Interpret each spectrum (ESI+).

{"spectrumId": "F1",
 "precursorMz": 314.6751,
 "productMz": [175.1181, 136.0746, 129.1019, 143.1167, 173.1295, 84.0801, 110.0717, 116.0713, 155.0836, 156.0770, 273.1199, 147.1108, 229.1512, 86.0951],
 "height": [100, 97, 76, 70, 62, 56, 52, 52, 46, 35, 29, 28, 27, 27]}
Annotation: By mass alone: 86.0951 C5H12N+, 84.0801 C5H10N+. It comes off at 2.4 min.

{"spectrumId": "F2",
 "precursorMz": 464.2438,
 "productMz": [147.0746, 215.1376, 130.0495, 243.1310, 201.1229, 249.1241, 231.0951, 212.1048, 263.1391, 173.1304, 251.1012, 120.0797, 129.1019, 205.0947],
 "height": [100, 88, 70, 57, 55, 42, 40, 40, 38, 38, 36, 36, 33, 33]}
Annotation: By mass alone: 147.0746 C5H11N2O3+, 130.0495 C5H8NO3+. It comes off at 3.5 min.

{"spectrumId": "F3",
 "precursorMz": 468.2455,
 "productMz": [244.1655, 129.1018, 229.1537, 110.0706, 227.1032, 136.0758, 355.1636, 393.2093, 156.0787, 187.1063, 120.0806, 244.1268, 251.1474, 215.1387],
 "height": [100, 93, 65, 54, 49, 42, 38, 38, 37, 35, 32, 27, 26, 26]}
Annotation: Likely formula C26H33N3O5 ([M+H]+, ion C26H34N3O5+). This scan alone may not settle the call. It comes off at 3.6 min.
Assigned peaks: 110.0706: C5H8N3+; 120.0806: C8H10N+; 129.1018: C6H13N2O+; 136.0758: C8H10NO+; 187.1063: C8H15N2O3+; 215.1387: C10H19N2O3+; 227.1032: C10H15N2O4+; 229.1537: C11H21N2O3+; 244.1268: C10H18N3O4+; 244.1655: C11H22N3O3+; 355.1636: C20H23N2O4+
Structure candidates for C26H33N3O5 [M+H]+, most likely first: COc1cc(C=CC(=O)NCCCCNCCCNC(=O)C=Cc2ccc(O)cc2)ccc1O 0.05; COc1cc(C=CC(=O)NCCCNCCCCNC(=O)C=Cc2ccc(O)cc2)ccc1O 0.04; COc1cc(C=CC(=O)N(CCCCN)CCCNC(=O)C=Cc2ccc(O)cc2)ccc1O 0.03; COc1cc(C=CC(=O)N(CCCN)CCCCNC(=O)C=Cc2ccc(O)cc2)ccc1O 0.03; something else 0.85

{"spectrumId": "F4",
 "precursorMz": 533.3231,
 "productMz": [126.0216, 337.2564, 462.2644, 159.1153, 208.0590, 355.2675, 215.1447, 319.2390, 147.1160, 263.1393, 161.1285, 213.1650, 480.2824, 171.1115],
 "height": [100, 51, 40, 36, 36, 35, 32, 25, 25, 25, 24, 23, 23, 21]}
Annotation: Tentatively Taurocholic acid, CC(CCC(=O)NCCS(=O)(=O)O)C1CCC2C3C(O)CC4CC(O)CCC4(C)C3CC(O)C12C or a related isomer (C26H45NO7S, [M+NH4]+). It comes off at 4.2 min.
Assigned peaks: 126.0216: C2H8NO3S+; 147.1160: C11H15+; 159.1153: C12H15+; 161.1285: C7H17N2O2+; 171.1115: C8H15N2O2+; 208.0590: C10H10NO4+; 215.1447: C12H23OS+; 263.1393: C14H19N2O3+; 355.2675: C21H39O2S+; 462.2644: C26H40NO4S+

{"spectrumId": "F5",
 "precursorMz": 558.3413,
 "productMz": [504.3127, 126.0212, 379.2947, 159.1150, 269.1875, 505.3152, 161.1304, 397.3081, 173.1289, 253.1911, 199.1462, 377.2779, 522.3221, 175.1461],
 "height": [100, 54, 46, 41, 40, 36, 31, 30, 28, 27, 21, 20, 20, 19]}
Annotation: Likely formula C29H51NO7S ([M+H]+, ion C29H52NO7S+). It comes off at 4.9 min.
Assigned peaks: 126.0212: C2H8NO3S+; 159.1150: C12H15+; 175.1461: C13H19+; 199.1462: C15H19+; 269.1875: C19H25O+; 397.3081: C27H41O2+; 504.3127: C29H46NO4S+; 522.3221: C29H48NO5S+
Structure candidates for C29H51NO7S [M+H]+, most likely first: CC(CCCC(C)C1CCC2C3C(O)CC4CC(O)CC(O)C4(C)C3CCC12C)C(=O)NCCS(=O)(=O)O 0.08; CC(CCCC(C)C1CCC2C3C(O)CC4CC(O)CCC4(C)C3CC(O)C12C)C(=O)NCCS(=O)(=O)O 0.04; something else 0.88

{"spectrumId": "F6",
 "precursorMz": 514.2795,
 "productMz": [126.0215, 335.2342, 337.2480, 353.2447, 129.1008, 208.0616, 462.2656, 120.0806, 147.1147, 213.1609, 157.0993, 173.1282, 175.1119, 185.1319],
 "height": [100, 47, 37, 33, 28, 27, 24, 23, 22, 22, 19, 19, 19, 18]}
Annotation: Likely formula C26H43NO7S ([M+H]+, ion C26H44NO7S+). Likely class: Steroids and steroid derivatives. It comes off at 4.3 min.
Assigned peaks: 120.0806: C8H10N+; 126.0215: C2H8NO3S+; 157.0993: C12H13+; 175.1119: C12H15O+; 185.1319: C14H17+; 335.2342: C24H31O+; 353.2447: C24H33O2+
Structure candidates for C26H43NO7S [M+H]+, most likely first: 7-oxo-taurodeoxycholate, CC(CCC(=O)NCCS(=O)(=O)O)C1CCC2C3C(=O)CC4CC(O)CCC4(C)C3CC(O)C12C 0.11; CC(CCC(=O)NCCS(=O)(=O)O)C1CCC2C3C(=O)C(O)C4CC(O)CCC4(C)C3CCC12C (in silico) 0.06; something else 0.83

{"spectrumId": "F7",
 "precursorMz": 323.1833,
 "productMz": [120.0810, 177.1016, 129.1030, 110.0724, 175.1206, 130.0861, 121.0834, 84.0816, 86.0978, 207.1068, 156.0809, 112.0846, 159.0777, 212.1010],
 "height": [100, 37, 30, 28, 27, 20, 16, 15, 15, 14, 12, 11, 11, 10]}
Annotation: By mass alone: 156.0809 C11H10N+, 129.1030 C6H13N2O+, 120.0810 C8H10N+, 84.0816 C5H10N+. It comes off at 2.4 min.

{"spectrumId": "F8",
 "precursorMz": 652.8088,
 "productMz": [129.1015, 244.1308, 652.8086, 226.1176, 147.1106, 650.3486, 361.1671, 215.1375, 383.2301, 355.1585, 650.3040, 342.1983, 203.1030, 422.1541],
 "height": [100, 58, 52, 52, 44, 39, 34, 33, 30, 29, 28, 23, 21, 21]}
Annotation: Not annotated. It comes off at 3.7 min.

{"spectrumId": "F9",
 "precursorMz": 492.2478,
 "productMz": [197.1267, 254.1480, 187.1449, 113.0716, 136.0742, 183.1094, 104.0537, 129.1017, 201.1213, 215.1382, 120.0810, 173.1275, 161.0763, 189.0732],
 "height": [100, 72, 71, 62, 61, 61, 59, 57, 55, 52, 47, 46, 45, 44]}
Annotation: By mass alone: 120.0810 C8H10N+, 113.0716 C5H9N2O+. It comes off at 2.9 min.

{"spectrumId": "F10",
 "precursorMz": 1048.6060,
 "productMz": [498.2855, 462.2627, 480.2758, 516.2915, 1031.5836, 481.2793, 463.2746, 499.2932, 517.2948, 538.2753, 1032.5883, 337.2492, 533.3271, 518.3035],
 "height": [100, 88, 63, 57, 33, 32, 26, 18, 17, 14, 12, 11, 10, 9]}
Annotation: Best ion formula, uncertain: C52H94N3O14S2+. Another ion of the same compound would help confirm this. It comes off at 4.5 min.
Assigned peaks: 1031.5836: C52H91N2O14S2+

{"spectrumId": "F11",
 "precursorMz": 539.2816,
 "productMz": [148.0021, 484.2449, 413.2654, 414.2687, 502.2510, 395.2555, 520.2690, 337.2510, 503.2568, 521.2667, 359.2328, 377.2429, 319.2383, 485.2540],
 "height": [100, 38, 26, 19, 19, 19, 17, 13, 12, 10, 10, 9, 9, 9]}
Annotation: Likely Taurocholic acid, CC(CCC(=O)NCCS(=O)(=O)O)C1CCC2C3C(O)CC4CC(O)CCC4(C)C3CC(O)C12C or a close isomer (C26H45NO7S, [M+Na]+). What was isolated is the M+1 isotope of that ion. It comes off at 4.6 min.

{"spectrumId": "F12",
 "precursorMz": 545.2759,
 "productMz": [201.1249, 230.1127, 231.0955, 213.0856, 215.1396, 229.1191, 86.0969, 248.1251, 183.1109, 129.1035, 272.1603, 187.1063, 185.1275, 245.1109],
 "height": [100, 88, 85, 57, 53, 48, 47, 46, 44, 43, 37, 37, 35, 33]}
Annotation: By mass alone: 86.0969 C5H12N+. It comes off at 3.5 min.

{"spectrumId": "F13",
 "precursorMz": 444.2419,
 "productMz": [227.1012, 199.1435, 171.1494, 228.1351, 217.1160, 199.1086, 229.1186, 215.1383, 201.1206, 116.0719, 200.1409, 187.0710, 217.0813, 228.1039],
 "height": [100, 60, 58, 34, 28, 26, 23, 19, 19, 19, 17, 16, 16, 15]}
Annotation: Best ion formula, uncertain: C19H34N5O7+. The call may need more than this one scan. It comes off at 2.7 min.
Assigned peaks: 171.1494: C9H19N2O+; 187.0710: C7H11N2O4+; 199.1086: C9H15N2O3+; 199.1435: C10H19N2O2+; 215.1383: C10H19N2O3+; 217.0813: C8H13N2O5+; 227.1012: C10H15N2O4+; 229.1186: C10H17N2O4+

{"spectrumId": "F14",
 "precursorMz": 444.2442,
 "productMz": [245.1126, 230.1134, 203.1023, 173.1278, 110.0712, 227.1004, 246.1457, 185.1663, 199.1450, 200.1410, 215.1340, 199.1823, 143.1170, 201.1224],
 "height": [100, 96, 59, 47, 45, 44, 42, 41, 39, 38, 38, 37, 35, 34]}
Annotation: No confident match or formula. It comes off at 2.4 min.

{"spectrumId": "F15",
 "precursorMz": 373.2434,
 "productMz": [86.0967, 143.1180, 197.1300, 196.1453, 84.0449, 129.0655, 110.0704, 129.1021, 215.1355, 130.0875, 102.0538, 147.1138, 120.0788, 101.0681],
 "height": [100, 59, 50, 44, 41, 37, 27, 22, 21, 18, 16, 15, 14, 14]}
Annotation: Likely formula C17H32N4O5 ([M+H]+, ion C17H33N4O5+). This scan alone may not settle the call. It comes off at 3.2 min.
Assigned peaks: 84.0449: C4H6NO+; 86.0967: C5H12N+; 102.0538: C4H8NO2+; 110.0704: C5H8N3+; 129.0655: C5H9N2O2+; 129.1021: C6H13N2O+; 143.1180: C7H15N2O+; 147.1138: C6H15N2O2+

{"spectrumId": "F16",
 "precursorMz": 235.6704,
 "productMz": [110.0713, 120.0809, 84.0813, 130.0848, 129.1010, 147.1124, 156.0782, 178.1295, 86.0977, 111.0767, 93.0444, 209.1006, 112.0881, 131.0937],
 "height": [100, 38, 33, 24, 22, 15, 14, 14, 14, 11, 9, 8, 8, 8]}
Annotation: Unassigned. It comes off at 3.6 min.

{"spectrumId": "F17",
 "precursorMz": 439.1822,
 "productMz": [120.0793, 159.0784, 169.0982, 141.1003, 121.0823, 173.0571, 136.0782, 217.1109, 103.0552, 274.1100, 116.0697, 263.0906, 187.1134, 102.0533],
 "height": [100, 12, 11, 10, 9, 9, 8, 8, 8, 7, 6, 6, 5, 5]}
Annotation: By mass alone: 116.0697 C5H10NO2+, 102.0533 C4H8NO2+. It comes off at 2.2 min.

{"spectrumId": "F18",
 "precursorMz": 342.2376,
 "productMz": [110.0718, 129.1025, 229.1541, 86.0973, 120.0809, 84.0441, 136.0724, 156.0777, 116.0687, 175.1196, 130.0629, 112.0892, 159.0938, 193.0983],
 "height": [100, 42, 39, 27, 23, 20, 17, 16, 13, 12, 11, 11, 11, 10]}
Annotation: By mass alone: 120.0809 C8H10N+, 86.0973 C5H12N+, 84.0441 C4H6NO+. Ranked ion formulas (unconfirmed): C17H32N3O4+ 0.16. It comes off at 3.4 min.

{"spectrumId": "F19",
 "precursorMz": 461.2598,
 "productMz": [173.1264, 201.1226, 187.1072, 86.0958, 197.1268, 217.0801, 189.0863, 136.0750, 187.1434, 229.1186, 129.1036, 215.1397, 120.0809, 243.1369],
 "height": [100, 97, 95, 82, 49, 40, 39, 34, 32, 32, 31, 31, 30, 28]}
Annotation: By mass alone: 120.0809 C8H10N+, 86.0958 C5H12N+. It comes off at 3.1 min.

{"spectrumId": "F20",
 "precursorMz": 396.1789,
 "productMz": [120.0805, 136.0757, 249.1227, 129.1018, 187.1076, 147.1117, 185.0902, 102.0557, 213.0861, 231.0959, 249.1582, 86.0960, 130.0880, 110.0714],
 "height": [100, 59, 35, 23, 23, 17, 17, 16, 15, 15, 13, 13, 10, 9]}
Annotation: Best ion formula, uncertain: C18H26N3O7+. It comes off at 2.7 min.
Assigned peaks: 86.0960: C5H12N+; 102.0557: C4H8NO2+; 110.0714: C5H8N3+; 120.0805: C8H10N+; 129.1018: C6H13N2O+; 136.0757: C8H10NO+; 147.1117: C6H15N2O2+; 185.0902: C8H13N2O3+; 187.1076: C8H15N2O3+; 213.0861: C9H13N2O4+; 231.0959: C9H15N2O5+; 249.1227: C13H17N2O3+; 249.1582: C14H21N2O2+

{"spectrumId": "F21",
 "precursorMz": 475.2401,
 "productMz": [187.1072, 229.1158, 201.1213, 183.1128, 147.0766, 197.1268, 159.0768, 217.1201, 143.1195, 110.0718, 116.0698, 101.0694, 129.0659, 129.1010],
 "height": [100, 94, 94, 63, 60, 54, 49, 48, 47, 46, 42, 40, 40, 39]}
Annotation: By mass alone: 116.0698 C5H10NO2+, 101.0694 C4H9N2O+. It comes off at 2.6 min.

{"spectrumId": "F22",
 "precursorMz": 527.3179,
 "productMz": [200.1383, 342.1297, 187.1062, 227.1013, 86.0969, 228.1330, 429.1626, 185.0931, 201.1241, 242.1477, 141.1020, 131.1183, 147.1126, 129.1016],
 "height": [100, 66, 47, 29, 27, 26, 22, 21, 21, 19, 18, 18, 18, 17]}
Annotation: Best ion formula, uncertain: C24H43N6O7+. It comes off at 3.6 min.
Assigned peaks: 86.0969: C5H12N+; 129.1016: C6H13N2O+; 131.1183: C6H15N2O+; 141.1020: C7H13N2O+; 147.1126: C6H15N2O2+; 185.0931: C8H13N2O3+; 187.1062: C8H15N2O3+; 200.1383: C9H18N3O2+; 201.1241: C9H17N2O3+; 228.1330: C10H18N3O3+; 342.1297: C14H20N3O7+

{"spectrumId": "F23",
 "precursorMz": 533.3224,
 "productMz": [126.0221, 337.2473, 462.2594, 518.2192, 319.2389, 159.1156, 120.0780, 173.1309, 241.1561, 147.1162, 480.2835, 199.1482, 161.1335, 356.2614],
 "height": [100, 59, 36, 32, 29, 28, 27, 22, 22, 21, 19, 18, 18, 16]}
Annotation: Tentatively Taurocholic acid, CC(CCC(=O)NCCS(=O)(=O)O)C1CCC2C3C(O)CC4CC(O)CCC4(C)C3CC(O)C12C or a related isomer (C26H45NO7S, [M+NH4]+). Likely class: Steroids and steroid derivatives. It comes off at 4.1 min.
Assigned peaks: 126.0221: C2H8NO3S+; 147.1162: C11H15+; 159.1156: C12H15+; 173.1309: C13H17+; 199.1482: C15H19+; 337.2473: C19H33N2O3+; 356.2614: C20H38NO2S+

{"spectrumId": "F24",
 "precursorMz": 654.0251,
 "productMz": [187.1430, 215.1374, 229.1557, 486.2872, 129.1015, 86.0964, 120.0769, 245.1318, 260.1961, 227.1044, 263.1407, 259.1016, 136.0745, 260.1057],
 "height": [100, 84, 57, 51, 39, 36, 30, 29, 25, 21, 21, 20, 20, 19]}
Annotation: By mass alone: 86.0964 C5H12N+. It comes off at 4.7 min.

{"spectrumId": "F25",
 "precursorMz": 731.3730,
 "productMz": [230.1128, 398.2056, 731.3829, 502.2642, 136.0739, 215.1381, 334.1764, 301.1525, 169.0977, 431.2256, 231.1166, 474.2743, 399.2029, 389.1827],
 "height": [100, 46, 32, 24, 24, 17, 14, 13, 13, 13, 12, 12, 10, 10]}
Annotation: Best ion formula, uncertain: C34H51N8O10+. It comes off at 3.1 min.
Assigned peaks: 169.0977: C8H13N2O2+; 215.1381: C10H19N2O3+

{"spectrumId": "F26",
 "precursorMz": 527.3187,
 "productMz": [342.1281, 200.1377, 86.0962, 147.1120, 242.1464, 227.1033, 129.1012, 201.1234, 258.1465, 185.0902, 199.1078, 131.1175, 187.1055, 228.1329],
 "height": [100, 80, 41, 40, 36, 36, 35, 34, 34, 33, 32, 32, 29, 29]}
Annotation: Best ion formula, uncertain: C24H43N6O7+. It comes off at 3.6 min.
Assigned peaks: 86.0962: C5H12N+; 129.1012: C6H13N2O+; 131.1175: C6H15N2O+; 147.1120: C6H15N2O2+; 199.1078: C9H15N2O3+; 200.1377: C9H18N3O2+; 201.1234: C9H17N2O3+; 228.1329: C10H18N3O3+; 242.1464: C6H20N5O5+; 342.1281: C14H20N3O7+

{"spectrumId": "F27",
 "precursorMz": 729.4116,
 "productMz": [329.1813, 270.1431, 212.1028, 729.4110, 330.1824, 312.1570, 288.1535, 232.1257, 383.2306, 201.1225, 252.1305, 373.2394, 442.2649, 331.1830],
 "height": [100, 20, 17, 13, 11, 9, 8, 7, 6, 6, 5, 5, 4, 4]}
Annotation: Likely formula C32H56N8O11 ([M+H]+, ion C32H57N8O11+). Likely class: Polypeptides. It comes off at 3.8 min.
Assigned peaks: 201.1225: C9H17N2O3+; 212.1028: C9H14N3O3+; 252.1305: C7H18N5O5+; 729.4110: C32H57N8O11+ precursor

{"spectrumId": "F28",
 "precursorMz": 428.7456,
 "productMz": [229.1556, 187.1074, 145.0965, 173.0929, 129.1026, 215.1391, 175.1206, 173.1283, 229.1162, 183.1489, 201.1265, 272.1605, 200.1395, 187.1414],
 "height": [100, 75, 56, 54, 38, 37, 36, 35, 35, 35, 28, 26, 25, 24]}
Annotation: No confident match or formula. It comes off at 3.5 min.

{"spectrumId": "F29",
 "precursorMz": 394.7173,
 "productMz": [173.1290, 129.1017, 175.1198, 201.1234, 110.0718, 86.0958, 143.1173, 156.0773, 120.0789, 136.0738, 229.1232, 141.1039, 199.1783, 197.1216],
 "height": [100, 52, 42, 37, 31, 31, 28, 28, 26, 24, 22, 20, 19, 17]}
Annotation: By mass alone: 86.0958 C5H12N+. It comes off at 3.6 min.

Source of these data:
Organism: Mus musculus
Instrument: maXis
Preparation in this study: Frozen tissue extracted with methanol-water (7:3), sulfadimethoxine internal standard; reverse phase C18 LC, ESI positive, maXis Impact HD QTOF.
Extract: methanol-water (7:3)
Background: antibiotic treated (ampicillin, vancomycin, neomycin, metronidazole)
Health: healthy
Treatment: vehicle gavage
Material: duodenum
Method: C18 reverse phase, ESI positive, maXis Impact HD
Data set: Antibiotic Mice All Tissue
